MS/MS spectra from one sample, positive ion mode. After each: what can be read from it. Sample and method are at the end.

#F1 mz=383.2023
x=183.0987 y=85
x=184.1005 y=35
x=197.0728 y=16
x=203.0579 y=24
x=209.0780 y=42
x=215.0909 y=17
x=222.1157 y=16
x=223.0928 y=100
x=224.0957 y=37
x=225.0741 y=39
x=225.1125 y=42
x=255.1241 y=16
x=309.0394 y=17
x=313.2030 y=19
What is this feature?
Not annotated. RT 1.6 min.

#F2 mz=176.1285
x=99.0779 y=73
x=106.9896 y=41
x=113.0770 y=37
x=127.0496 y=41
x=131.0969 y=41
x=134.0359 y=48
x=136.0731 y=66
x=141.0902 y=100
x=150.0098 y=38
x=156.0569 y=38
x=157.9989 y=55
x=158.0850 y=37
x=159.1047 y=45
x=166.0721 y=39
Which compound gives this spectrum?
Composition C8H18NO3+; not identified further. Much of the strong signal is not assigned to this ion. RT 1.8 min.

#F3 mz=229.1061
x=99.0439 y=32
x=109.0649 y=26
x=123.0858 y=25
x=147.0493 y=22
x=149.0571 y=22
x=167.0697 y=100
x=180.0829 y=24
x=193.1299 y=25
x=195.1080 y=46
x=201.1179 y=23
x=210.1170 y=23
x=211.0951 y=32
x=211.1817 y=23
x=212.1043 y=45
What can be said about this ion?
Tentative composition C11H17O5+. A better scan would help confirm this. Much of the strong signal is not assigned to this ion. RT 2.4 min.

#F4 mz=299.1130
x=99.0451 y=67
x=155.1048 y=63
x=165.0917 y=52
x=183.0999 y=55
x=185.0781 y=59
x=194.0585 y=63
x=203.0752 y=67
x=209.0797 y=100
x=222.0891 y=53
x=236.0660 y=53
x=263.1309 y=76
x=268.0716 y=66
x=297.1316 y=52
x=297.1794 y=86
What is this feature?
Tentative composition C14H19O7+. Much of the strong signal is not assigned to this ion. RT 2.7 min.

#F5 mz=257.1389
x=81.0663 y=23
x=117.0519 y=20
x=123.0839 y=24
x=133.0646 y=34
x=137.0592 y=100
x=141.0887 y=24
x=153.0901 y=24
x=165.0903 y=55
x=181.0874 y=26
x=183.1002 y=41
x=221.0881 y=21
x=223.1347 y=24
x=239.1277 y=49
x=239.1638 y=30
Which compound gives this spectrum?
Tentative composition C13H21O5+. RT 2.7 min.

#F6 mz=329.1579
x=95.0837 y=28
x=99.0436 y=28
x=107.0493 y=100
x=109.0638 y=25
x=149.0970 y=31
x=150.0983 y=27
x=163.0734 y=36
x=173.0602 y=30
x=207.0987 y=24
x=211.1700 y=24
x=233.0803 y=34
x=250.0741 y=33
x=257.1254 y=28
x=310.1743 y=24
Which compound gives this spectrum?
Tentative composition C16H25O7+. A better scan would help confirm this. Much of the strong signal is not assigned to this ion. RT 2.9 min.

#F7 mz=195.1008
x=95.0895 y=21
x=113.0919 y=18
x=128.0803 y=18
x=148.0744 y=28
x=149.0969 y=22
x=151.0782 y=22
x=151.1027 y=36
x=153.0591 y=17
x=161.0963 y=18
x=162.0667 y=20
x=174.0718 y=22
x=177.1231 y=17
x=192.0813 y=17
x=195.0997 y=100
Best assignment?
Low-mass fragments fit 149.0969 C10H13O+. RT 3.0 min.

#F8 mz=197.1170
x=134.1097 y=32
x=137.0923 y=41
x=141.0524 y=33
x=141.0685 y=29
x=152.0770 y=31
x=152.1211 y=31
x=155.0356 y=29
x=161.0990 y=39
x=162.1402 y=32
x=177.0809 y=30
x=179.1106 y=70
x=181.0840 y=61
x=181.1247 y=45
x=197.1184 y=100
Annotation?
Tentative composition C11H17O3+. Much of the strong signal is not assigned to this ion. RT 3.0 min.

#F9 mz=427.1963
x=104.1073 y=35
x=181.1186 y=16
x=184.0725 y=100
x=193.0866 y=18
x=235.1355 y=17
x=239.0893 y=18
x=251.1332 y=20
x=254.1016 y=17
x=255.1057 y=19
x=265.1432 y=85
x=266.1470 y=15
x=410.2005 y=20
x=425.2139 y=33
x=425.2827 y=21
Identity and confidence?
Precursor loses C6H10O5 to 265.1432. Low-mass fragments fit 104.1073 C5H14NO+. Often a marker: 104.1073 (choline); isomers are possible. RT 3.0 min.

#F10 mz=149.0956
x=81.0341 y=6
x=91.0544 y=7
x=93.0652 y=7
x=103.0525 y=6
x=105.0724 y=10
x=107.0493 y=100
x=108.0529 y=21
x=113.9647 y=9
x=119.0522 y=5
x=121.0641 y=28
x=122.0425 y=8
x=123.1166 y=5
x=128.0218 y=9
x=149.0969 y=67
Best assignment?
Tentative composition C10H13O+. A better scan would help confirm this. Confidence 0.86. RT 3.0 min.
Assigned peaks: 81.0341: C5H5O+ (C5H8 lost) | 91.0544: C7H7+ (C3H6O lost) | 107.0493: C7H7O+ (C3H6 lost) | 121.0641: C8H9O+ (C2H4 lost) | 149.0969: precursor

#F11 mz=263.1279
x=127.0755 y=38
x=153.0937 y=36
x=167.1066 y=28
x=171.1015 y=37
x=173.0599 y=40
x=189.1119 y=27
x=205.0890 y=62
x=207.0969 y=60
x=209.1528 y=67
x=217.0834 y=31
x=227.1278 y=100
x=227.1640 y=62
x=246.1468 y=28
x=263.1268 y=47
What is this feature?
Likely formula C15H18O4 ([M+H]+, ion C15H19O4+). Much of the strong signal is not assigned to this ion. RT 3.1 min.

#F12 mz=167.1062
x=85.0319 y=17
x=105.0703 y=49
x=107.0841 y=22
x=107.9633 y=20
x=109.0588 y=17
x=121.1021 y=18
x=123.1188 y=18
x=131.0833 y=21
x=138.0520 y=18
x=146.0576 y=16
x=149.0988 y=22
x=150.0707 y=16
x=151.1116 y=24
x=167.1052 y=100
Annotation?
Tentative composition C10H15O2+. RT 3.1 min.

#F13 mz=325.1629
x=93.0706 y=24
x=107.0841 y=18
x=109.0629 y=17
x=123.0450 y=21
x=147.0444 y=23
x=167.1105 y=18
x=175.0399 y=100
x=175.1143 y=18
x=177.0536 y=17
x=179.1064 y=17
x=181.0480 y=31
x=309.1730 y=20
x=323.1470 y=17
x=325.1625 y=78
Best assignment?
Tentative composition C15H26NaO6+. This spectrum alone may not be enough to confirm it. RT 3.1 min.

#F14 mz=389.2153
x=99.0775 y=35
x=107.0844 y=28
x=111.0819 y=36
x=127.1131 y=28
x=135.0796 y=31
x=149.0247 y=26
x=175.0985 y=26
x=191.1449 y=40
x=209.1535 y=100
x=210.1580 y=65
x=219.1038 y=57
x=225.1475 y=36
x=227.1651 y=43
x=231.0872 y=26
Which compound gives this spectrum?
Tentative composition C19H33O8+. A better scan would help confirm this. RT 3.1 min.

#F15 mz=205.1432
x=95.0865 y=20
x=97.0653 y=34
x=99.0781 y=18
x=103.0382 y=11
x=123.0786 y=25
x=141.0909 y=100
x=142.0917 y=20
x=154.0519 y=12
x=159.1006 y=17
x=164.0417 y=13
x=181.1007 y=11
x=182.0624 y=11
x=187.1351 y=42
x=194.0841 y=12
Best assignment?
Composition C10H21O4+; not identified further. RT 3.2 min.

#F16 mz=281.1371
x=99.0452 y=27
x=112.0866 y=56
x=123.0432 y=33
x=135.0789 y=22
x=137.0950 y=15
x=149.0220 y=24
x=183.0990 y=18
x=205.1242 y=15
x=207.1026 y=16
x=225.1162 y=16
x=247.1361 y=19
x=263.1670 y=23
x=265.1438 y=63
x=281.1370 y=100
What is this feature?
Tentative composition C15H21O5+. A better scan would help confirm this. RT 3.2 min.

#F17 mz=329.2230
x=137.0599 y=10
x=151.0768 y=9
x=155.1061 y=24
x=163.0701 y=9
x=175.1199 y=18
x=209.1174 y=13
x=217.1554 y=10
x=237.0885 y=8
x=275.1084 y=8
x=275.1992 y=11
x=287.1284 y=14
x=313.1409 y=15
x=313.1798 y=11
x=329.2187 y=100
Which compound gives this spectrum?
No confident match or formula. RT 3.2 min.

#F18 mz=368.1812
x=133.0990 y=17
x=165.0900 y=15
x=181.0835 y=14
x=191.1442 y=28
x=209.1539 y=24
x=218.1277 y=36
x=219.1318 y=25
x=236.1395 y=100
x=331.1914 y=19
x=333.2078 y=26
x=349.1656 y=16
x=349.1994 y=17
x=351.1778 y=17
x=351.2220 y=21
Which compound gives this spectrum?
Precursor loses C5H8O4 to 236.1395. RT 3.3 min.

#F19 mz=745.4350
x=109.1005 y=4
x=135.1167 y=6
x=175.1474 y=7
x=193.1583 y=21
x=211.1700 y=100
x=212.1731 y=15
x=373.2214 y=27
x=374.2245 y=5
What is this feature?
Tentative composition C38H65O14+. Confidence 0.88. RT 3.4 min.
Candidates for C19H32O7 [2M+H]+, with the chance of each: CC1=CC(=O)CC(C)(C)C1CCC(C)OC1OC(CO)C(O)C(O)C1O 14% | not listed 86%
Assigned peaks: 109.1005: C8H13+ | 135.1167: C10H15+ | 175.1474: C13H19+ | 193.1583: C13H21O+ | 211.1700: C13H23O2+ | 373.2214: C19H33O7+

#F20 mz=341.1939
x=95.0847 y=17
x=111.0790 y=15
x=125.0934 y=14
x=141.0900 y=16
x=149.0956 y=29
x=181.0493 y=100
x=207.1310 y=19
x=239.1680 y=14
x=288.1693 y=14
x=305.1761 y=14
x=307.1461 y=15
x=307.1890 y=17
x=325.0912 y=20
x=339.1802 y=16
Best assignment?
Tentative composition C18H29O6+. A better scan would help confirm this. RT 3.5 min.

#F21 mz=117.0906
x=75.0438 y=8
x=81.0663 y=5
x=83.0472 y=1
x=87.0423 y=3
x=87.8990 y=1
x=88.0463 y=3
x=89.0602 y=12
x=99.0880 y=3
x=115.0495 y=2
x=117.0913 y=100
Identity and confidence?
Likely formula C6H12O2 ([M+H]+, ion C6H13O2+). A better scan would help confirm this. Confidence 0.89. RT 3.7 min.
Candidates for C6H12O2 [M+H]+, with the chance of each: 2-Methylvaleric Acid, CCCC(C)C(=O)O 14% | 2-ethylbutyric acid, CCC(CC)C(=O)O 12% | hexanoate, CCCCCC(=O)O 10% | 2,2-dimethylbutyric acid, CCC(C)(C)C(=O)O 9% | Butyl acetate, CCCCOC(C)=O 8% | not listed 47%
Assigned peaks: 75.0438: C3H7O2+ (C3H6 lost) | 89.0602: C4H9O2+ (C2H4 lost) | 117.0913: precursor

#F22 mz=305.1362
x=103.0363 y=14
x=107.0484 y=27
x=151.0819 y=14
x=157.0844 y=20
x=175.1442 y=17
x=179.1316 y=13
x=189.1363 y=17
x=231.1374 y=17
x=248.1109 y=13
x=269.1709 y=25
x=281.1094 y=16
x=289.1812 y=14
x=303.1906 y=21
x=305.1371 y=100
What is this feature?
Tentative composition C15H22NaO5+. Much of the strong signal is not assigned to this ion. RT 3.7 min.

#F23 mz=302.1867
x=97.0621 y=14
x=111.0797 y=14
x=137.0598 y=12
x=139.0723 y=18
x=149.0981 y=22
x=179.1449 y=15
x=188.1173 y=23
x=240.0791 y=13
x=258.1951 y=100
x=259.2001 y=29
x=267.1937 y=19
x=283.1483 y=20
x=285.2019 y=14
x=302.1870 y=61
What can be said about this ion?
Tentative composition C17H24N3O2+. RT 3.8 min.

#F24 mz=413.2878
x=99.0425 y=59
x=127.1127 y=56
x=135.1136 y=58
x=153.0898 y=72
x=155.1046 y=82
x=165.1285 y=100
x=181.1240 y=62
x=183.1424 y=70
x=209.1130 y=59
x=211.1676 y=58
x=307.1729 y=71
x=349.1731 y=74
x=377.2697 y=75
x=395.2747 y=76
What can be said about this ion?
Tentative composition C23H41O6+. A better scan would help confirm this. RT 3.8 min.

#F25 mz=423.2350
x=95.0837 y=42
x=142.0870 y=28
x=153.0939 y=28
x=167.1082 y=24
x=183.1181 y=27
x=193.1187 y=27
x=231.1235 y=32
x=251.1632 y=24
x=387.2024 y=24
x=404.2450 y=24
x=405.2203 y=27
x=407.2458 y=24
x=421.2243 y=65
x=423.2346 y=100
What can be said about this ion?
Low-mass fragments fit 142.0870 C7H12NO2+. RT 4.1 min.

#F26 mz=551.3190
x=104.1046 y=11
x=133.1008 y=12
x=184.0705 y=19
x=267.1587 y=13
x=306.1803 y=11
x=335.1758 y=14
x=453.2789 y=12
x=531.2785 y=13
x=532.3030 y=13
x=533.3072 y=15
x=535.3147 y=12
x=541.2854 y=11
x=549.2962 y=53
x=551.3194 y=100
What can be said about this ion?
Precursor loses H2O to 533.3072. Low-mass fragments fit 133.1008 C10H13+. RT 4.4 min.

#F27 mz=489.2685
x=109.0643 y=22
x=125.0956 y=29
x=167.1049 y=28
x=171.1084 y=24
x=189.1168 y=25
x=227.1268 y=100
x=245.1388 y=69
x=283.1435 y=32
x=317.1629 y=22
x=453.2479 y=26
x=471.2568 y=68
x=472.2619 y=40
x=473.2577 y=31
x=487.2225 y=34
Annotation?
Tentative composition C24H41O10+. A better scan would help confirm this. Much of the strong signal is not assigned to this ion. RT 4.6 min.

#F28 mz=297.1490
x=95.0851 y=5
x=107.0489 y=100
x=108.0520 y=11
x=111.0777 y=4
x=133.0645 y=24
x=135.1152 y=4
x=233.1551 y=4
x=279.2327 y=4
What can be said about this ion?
Composition C19H21O3+; not identified further. A better scan would help confirm this. Confidence 0.96. RT 4.6 min.
Assigned peaks: 95.0851: C7H11+ | 107.0489: C7H7O+ (C12H14O2 lost) | 133.0645: C9H9O+ (C10H12O2 lost)

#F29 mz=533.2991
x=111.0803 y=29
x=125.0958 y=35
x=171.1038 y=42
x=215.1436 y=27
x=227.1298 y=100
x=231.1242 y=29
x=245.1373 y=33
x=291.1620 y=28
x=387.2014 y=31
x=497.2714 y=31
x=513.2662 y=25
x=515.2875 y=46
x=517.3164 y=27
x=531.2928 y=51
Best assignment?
Precursor loses H2O to 515.2875. RT 4.9 min.

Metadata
Listed for the study as a whole: Homo sapiens, environmental samples
MS platform: maXis
Preparation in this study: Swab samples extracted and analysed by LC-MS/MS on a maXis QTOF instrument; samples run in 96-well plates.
This injection: material: house wall surface
Dataset: Amazon skin and environmental samples
Tags: Amazon, skin, environment
